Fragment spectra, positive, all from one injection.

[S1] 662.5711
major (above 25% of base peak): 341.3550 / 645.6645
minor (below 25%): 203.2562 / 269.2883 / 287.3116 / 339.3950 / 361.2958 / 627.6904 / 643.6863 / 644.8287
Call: Ion formula C41H76NO5+; adduct and structure open. A better scan would help confirm this. Much of the strong signal is not assigned to this ion. Observed at 23.5 min.

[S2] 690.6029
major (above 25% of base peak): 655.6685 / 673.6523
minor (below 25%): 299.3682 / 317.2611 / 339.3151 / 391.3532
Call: Ion formula probably C43H80NO5+. Much of the strong signal is not assigned to this ion. Observed at 24.0 min.

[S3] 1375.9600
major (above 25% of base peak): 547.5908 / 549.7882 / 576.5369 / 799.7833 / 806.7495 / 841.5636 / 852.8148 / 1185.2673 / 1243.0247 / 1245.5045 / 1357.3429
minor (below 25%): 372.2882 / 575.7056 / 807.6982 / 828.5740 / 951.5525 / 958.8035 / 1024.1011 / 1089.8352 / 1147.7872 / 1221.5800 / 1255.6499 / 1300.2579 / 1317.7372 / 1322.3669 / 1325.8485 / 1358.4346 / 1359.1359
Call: Ion formula probably C73H142NaO17P2+. Observed at 24.6 min.

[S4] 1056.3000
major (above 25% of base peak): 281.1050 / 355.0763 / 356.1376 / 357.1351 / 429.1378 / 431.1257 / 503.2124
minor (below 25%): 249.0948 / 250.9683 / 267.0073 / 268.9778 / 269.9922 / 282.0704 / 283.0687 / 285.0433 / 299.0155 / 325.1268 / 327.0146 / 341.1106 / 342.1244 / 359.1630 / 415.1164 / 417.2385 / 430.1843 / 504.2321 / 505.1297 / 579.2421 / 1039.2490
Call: Reads as siloxane background ion. A better scan would help confirm this. Observed at 25.4 min.

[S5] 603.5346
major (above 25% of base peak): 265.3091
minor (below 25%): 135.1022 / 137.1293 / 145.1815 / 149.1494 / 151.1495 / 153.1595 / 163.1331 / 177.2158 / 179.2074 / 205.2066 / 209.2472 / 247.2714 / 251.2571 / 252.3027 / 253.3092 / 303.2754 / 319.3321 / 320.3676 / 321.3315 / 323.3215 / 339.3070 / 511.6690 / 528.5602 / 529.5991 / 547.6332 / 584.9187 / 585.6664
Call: Ion formula probably C39H71O4+. Much of the strong signal is not assigned to this ion. Observed at 25.5 min.

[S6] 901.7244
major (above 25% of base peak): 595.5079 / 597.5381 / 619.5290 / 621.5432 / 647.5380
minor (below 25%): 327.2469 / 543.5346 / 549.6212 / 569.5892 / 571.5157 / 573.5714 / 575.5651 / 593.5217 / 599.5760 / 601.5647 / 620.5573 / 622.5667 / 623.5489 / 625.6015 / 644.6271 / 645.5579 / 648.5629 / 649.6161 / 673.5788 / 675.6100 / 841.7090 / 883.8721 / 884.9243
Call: Ion formula probably C57H98NaO6+. Observed at 27.2 min.

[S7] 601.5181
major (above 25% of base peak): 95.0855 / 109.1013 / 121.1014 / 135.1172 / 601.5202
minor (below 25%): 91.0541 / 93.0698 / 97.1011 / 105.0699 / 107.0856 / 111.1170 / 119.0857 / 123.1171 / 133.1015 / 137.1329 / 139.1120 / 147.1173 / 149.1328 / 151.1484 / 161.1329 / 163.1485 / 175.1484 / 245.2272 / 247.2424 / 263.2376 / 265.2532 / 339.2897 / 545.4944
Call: Ion formula probably C39H69O4+. Observed at 27.4 min.

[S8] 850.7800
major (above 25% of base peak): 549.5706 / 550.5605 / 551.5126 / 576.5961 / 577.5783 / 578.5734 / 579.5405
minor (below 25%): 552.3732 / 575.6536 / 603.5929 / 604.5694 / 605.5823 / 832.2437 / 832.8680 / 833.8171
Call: Ion formula probably C53H102NO6+. What was isolated is the M+2 isotope of that ion. Observed at 27.7 min.

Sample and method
Organism: Homo sapiens
Mass spectrometer: LTQ Orbitrap Velos
Preparation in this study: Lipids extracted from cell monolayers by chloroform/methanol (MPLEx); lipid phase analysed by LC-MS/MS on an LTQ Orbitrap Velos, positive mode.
Time: 48 h
Method: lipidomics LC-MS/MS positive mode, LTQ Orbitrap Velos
Treatment: Ebola virus infection
Extract: chloroform/methanol lipid phase (MPLEx)
Material: hepatocarcinoma cell line cells
Title: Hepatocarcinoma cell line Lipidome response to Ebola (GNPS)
Tags: omics, lipidomics, Ebola
Repository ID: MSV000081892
